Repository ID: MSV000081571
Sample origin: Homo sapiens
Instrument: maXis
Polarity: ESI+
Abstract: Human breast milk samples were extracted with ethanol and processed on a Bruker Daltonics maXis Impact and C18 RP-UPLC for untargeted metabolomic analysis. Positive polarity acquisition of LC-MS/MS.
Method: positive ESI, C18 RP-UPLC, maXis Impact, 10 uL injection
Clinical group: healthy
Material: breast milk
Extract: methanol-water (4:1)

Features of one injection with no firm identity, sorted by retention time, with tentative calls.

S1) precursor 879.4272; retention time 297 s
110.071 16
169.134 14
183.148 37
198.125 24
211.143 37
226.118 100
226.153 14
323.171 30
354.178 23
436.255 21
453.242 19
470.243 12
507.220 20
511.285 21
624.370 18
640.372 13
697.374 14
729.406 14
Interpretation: Low-mass fragments fit 169.134 C9H17N2O+, 110.071 C5H8N3+. Often a marker: 110.071 (histidine immonium); isomers are possible.

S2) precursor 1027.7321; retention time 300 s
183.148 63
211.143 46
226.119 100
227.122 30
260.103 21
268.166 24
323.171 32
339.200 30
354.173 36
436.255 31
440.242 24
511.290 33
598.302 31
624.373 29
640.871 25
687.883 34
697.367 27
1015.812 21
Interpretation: No annotation.

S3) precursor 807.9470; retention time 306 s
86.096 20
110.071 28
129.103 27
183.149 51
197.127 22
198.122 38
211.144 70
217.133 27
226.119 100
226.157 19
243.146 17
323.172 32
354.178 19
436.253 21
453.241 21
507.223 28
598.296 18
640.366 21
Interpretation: Low-mass fragments fit 110.071 C5H8N3+, 86.096 C5H12N+. Often a marker: 110.071 (histidine immonium), 86.096 (leucine or isoleucine immonium); isomers are possible.

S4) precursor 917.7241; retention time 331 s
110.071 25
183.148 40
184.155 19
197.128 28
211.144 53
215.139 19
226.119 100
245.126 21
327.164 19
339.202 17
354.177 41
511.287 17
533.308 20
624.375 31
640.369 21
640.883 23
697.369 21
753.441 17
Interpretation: Low-mass fragments fit 110.071 C5H8N3+. Often a marker: 110.071 (histidine immonium); isomers are possible.

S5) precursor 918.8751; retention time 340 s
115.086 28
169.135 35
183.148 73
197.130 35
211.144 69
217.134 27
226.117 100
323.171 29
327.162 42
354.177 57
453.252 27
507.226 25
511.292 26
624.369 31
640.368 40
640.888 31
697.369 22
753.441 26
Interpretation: Low-mass fragments fit 115.086 C5H11N2O+.
